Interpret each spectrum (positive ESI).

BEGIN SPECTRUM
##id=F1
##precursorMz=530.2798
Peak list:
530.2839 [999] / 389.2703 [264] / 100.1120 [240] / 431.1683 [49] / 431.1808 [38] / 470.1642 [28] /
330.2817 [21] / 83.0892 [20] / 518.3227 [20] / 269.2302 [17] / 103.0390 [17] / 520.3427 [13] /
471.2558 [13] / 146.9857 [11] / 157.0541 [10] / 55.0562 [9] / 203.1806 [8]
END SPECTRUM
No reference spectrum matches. No confident formula. Fragments with one fitting formula: 103.0390 C4H7O3+, 100.1120 C6H14N+. Eluted at 1.4 min.

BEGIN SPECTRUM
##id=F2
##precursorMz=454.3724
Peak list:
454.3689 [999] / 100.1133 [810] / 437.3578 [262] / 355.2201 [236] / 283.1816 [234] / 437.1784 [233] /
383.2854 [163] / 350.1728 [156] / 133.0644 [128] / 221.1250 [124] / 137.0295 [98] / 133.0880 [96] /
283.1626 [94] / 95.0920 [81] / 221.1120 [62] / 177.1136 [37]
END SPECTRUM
Ion formula C23H52NO7+; adduct and structure open. This scan alone may not settle the call. Eluted at 1.4 min.

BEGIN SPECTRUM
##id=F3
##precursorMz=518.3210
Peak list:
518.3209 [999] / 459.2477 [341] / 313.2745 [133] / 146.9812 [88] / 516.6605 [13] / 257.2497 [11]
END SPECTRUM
A weak lead: LPC 16:0, C24H50NO7P, [M+Na]+. Eluted at 1.4 min.
Assigned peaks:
  146.9812 = C2H5NaO4P+
  313.2745 = C19H37O3+
  459.2477 = C21H41NaO7P+ loss of C3H9N
  518.3209 = C24H50NNaO7P+ (precursor)

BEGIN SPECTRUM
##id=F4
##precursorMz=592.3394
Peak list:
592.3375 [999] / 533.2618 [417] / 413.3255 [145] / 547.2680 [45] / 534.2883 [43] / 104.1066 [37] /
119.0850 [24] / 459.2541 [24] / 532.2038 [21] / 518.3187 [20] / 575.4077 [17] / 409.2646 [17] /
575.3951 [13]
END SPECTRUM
Ion C30H52NNaO7P+, likely [M+Na]+ of C30H52NO7P; structure open. Class: Glycerophospholipids. Eluted at 1.4 min.
Assigned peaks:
  104.1066 = C5H14NO+
  119.0850 = C9H11+
  533.2618 = C27H43NaO7P+ loss of C3H9N
  592.3375 = C30H52NNaO7P+ (precursor)

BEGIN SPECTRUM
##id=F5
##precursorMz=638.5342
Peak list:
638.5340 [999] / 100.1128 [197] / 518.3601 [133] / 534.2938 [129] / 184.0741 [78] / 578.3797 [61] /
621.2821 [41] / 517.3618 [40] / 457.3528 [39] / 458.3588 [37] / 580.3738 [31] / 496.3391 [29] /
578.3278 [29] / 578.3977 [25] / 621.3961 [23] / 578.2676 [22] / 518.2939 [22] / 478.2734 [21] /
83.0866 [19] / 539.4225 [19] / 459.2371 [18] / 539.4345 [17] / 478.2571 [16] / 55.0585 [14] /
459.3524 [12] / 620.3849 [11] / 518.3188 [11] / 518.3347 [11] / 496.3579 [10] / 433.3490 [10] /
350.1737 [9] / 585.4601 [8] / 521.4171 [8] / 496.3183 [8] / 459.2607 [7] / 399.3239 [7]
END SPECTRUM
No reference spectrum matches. No confident formula. Fragments with one fitting formula: 100.1128 C6H14N+, 83.0866 C6H11+. Eluted at 1.5 min.

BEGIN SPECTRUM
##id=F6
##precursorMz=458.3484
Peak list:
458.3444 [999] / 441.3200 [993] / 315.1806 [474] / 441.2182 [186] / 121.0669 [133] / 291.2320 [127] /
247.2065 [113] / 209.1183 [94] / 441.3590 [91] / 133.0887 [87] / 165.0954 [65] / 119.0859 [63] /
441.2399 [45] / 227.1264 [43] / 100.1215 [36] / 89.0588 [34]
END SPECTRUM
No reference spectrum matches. Formula candidates: C25H48NO6+ (54% of fragment height). If right, neutral C25H44O6, [M+NH4]+. Under C25H48NO6+: main product ions: 441.3200 C25H45O6+, 315.1806 C16H27O6+, 247.2065 C17H27O+, 209.1183 C12H17O3+, 119.0859 C9H11+. Eluted at 1.5 min.

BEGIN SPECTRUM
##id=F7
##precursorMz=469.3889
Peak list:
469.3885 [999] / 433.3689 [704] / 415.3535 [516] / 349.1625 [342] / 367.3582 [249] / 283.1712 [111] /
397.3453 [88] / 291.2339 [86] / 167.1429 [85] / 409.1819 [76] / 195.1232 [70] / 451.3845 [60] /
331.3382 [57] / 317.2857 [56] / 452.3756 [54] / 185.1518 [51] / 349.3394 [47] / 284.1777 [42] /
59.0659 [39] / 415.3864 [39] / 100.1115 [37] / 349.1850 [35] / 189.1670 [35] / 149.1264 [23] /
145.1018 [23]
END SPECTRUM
Ion formula probably C28H53O5+. This scan alone may not settle the call. Eluted at 1.5 min.

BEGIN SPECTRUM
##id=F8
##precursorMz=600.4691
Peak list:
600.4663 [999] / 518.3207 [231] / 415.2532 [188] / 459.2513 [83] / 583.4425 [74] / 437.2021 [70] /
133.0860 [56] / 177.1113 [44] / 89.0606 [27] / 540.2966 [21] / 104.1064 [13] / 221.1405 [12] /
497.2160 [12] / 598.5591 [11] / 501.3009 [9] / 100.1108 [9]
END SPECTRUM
Ion formula C30H66NO10+; adduct and structure open. Class: Organooxygen compounds. Eluted at 1.5 min.
Assigned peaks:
  89.0606 = C4H9O2+
  133.0860 = C6H13O3+
  177.1113 = C8H17O4+
  415.2532 = C18H39O10+ loss of C12H27N
  583.4425 = C30H63O10+ loss of NH3
  600.4663 = C30H66NO10+ (precursor)

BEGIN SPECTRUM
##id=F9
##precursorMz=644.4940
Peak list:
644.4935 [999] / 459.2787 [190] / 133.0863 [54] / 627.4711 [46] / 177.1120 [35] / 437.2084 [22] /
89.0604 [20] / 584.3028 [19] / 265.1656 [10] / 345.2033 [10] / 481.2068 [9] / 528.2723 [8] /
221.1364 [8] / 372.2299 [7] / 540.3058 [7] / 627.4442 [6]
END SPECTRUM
[M+NH4]+ of C32H66O11; a weak lead is CCCCCCCCCCCCOCCOCCOCCOCCOCCOCCOCCOCCOCCOCCO or something close to it. Eluted at 1.5 min.
Assigned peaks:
  89.0604 = C4H9O2+
  133.0863 = C6H13O3+
  177.1120 = C8H17O4+
  265.1656 = C12H25O6+
  459.2787 = C20H43O11+ loss of C12H27N
  627.4711 = C32H67O11+ loss of NH3
  644.4935 = C32H70NO11+ (precursor)
Candidates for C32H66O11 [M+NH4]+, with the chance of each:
  CCCCCCCCCCCCOCCOCCOCCOCCOCCOCCOCCOCCOCCOCCO (26%)
  CCCCCCCCCCC(C)OCCOCCOCCOCCOCCOCCOCCOCCOCCOCCO (in silico) (3%)
  none of these (71%)

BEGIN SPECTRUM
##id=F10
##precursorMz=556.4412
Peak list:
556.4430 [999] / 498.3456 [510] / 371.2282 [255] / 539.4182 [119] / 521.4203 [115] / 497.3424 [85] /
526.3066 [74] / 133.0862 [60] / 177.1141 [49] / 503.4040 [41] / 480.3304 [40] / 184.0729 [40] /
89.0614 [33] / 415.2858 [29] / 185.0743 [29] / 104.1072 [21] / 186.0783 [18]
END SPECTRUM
Ion formula C28H62NO9+; adduct and structure open. Eluted at 1.6 min.

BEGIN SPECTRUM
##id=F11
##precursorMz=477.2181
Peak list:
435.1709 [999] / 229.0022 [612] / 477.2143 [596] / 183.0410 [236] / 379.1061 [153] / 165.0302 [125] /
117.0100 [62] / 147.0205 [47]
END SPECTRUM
Ion formula probably C22H39O7P2+. Class: Benzene and substituted derivatives. Eluted at 1.7 min.
Assigned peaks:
  147.0205 = C5H8O3P+
  229.0022 = C5H11O6P2+
  379.1061 = C15H25O7P2+ loss of C7H14
  435.1709 = C19H33O7P2+ loss of C3H6
  477.2143 = C22H39O7P2+ (precursor)

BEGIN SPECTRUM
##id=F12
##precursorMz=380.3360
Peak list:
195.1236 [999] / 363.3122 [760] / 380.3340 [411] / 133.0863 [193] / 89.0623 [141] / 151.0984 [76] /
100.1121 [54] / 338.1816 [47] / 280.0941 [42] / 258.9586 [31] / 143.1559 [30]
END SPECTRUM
Likely 3,6,9,12-Tetraoxatetracosan-1-ol, CCCCCCCCCCCCOCCOCCOCCOCCO or a close isomer (C20H42O5, [M+NH4]+). Eluted at 1.7 min.
Assigned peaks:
  195.1236 = C8H19O5+ loss of C12H27N
  363.3122 = C20H43O5+ loss of NH3
  380.3340 = C20H46NO5+ (precursor)
Candidates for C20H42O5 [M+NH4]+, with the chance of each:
  3,6,9,12-Tetraoxatetracosan-1-ol, CCCCCCCCCCCCOCCOCCOCCOCCO (78%)
  2-[2-[2-[2-(3-methylundecoxy)ethoxy]ethoxy]ethoxy]ethanol, CCCCCCCCC(C)CCOCCOCCOCCOCCO (4%)
  none of these (18%)

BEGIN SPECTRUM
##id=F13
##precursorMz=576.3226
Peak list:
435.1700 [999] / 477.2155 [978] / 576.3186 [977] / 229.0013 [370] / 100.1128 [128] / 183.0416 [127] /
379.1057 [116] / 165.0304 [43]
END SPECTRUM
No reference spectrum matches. Formula candidates: C28H52NO7P2+ (95% of fragment height). Fragments with one fitting formula: 100.1128 C6H14N+. Eluted at 1.7 min.

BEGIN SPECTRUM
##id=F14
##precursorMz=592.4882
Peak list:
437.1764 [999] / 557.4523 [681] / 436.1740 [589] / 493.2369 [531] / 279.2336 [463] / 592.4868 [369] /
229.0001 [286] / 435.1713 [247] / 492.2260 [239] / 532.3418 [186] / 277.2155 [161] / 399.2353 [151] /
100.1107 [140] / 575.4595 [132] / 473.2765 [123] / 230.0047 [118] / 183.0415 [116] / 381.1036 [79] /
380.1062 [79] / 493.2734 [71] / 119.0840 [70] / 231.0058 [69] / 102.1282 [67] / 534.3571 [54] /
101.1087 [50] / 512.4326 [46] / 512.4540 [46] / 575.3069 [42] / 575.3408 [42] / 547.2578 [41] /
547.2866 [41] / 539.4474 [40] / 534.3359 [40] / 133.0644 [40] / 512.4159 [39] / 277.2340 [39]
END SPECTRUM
Ion formula probably C36H66NO5+. This scan alone may not settle the call. Eluted at 1.7 min.

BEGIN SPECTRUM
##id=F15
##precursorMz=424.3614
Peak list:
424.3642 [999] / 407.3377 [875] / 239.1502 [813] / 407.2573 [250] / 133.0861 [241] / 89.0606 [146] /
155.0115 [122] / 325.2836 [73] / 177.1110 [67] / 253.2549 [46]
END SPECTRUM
Likely Laureth-5, CCCCCCCCCCCCOCCOCCOCCOCCOCCO or a close isomer (C22H46O6, [M+NH4]+). Class: Organooxygen compounds. Eluted at 1.8 min.
Assigned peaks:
  239.1502 = C10H23O6+ loss of C12H27N
  407.3377 = C22H47O6+ loss of NH3
  424.3642 = C22H50NO6+ (precursor)
Candidates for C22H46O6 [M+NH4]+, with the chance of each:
  Laureth-5, CCCCCCCCCCCCOCCOCCOCCOCCOCCO (77%)
  CCCCCCCC(C)CCCOCCOCCOCCOCCOCCO (4%)
  CCCCCCCCCC(C)COCCOCCOCCOCCOCCO (4%)
  CCCCCCCCC(C)CCOCCOCCOCCOCCOCCO (3%)
  none of these (12%)

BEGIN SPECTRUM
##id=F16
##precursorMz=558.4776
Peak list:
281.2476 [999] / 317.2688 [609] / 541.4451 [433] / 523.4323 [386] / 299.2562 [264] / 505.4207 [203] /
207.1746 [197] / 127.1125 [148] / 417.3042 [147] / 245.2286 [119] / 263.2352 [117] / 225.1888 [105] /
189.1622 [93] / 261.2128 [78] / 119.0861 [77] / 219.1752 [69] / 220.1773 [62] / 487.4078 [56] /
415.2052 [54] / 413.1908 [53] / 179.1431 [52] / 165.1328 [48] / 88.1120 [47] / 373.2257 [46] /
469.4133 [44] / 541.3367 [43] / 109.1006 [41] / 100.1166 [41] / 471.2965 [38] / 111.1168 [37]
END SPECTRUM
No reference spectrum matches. No confident formula. Fragments with one fitting formula: 127.1125 C8H15O+, 119.0861 C9H11+. Eluted at 1.8 min.

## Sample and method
Species: Homo sapiens
Method: reversed-phase LC-MS, positive mode, QTOF
Clinical group: scleroderma, low risk of PAH
Material: plasma
Treatment: peak exercise
Data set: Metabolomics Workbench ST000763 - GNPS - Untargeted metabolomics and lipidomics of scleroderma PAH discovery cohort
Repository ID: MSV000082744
